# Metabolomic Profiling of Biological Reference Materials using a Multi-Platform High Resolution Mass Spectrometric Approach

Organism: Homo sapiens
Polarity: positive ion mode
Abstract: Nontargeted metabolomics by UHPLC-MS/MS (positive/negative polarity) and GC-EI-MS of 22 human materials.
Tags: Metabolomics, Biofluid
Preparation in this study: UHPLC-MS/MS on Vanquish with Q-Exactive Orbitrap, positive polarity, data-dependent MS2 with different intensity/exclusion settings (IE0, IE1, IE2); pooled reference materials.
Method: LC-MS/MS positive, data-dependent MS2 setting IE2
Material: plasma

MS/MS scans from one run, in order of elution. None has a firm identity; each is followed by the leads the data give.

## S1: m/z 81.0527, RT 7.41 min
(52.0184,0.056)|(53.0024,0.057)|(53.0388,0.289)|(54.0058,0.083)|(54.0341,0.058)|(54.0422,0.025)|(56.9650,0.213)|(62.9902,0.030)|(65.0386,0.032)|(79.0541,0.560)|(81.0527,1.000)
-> No confident formula. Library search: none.

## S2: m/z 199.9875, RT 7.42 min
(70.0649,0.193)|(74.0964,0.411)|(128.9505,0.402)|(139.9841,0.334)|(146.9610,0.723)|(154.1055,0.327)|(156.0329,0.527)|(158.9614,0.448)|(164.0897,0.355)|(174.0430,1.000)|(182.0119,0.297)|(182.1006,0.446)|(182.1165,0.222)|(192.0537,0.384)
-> Likely inorganic or metal-containing ion. A better scan would help confirm this.

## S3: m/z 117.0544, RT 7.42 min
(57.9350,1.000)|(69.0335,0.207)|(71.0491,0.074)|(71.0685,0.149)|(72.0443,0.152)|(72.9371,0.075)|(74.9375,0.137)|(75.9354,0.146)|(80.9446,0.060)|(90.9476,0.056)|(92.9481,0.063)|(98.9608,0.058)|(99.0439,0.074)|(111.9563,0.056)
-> C5H9O3+; most likely C5H8O3 as [M+H]+. No structure assigned.

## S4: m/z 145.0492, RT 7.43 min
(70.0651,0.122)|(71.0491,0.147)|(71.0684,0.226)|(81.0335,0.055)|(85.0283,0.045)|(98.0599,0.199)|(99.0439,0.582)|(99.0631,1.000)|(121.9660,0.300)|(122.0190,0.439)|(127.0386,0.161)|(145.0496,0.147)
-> Losses from the precursor: H2O to 127.0386, CH2O2 to 99.0439, C2H2O3 to 71.0491. Small ions: 127.0386 C6H7O3+, 99.0439 C5H7O2+, 81.0335 C5H5O+, 71.0491 C4H7O+. No confident formula. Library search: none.

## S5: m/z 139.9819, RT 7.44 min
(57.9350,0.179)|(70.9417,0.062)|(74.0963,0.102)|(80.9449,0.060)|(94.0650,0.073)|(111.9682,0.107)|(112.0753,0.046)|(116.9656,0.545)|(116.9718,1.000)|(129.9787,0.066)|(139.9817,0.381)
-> Likely inorganic or metal-containing ion.

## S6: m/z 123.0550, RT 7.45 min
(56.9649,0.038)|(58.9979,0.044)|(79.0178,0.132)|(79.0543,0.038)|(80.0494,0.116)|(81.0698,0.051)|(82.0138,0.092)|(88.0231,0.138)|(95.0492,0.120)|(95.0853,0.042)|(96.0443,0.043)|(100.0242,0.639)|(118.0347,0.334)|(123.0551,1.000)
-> Ion formula probably C6H7N2O+.

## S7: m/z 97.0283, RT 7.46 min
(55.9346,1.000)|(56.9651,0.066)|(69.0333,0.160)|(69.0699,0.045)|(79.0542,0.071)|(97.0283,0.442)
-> Ion formula probably C5H5O2+.

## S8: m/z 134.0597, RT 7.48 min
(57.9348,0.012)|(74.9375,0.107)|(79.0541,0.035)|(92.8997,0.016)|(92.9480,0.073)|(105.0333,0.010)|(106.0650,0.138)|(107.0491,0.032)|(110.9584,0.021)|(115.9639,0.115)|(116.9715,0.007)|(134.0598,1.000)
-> Composition C8H8NO+; not identified further. A better scan would help confirm this.

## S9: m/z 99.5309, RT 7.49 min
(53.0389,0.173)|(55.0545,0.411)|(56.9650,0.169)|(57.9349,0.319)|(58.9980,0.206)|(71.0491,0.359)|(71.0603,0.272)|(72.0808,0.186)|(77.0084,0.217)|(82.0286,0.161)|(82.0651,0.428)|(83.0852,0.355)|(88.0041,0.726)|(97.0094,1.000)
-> No confident formula. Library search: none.

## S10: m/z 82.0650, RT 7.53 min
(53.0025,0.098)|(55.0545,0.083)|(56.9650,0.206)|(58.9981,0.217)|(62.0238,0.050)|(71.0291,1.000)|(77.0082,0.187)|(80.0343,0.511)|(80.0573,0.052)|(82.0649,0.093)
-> Composition C5H8N+; not identified further. This ion alone may not settle the call. Much of the strong signal is not assigned to this ion.

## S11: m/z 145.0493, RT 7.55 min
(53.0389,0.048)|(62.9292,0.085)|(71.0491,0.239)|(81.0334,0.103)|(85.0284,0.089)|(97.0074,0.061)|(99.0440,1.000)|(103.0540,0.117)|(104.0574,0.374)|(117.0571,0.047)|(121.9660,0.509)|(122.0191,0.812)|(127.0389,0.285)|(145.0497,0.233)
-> Composition C6H9O4+; not identified further. A better scan would help confirm this.

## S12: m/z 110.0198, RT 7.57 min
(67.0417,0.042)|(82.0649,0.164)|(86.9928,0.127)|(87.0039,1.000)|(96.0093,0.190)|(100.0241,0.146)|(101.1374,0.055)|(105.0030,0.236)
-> Probably not a sample metabolite as such: magnesium adduct ion, MgC2H4N3O+. A better scan would help confirm this.

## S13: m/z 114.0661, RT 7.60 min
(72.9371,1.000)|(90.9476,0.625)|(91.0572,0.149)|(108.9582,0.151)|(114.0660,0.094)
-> Ion formula probably C4H8N3O+. The call may need more than this one scan. Much of the strong signal is not assigned to this ion.

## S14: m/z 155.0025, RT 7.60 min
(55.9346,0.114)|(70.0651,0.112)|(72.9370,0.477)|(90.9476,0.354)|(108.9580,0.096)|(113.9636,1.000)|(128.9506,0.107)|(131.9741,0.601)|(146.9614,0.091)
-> Likely inorganic or metal-containing ion.

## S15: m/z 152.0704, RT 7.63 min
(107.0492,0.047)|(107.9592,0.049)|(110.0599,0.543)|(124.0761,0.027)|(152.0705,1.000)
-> C8H10NO2+; most likely C8H9NO2 as [M+H]+. No structure assigned.
Assigned peaks: 107.0492 = C7H7O+ loss of CH3NO; 110.0599 = C6H8NO+ loss of C2H2O; 124.0761 = C7H10NO+ loss of CO; 152.0705 = precursor
Candidates for C8H9NO2 [M+H]+, with the chance of each: Acetaminophen, CC(=O)Nc1ccc(O)cc1 26%; something else 74%
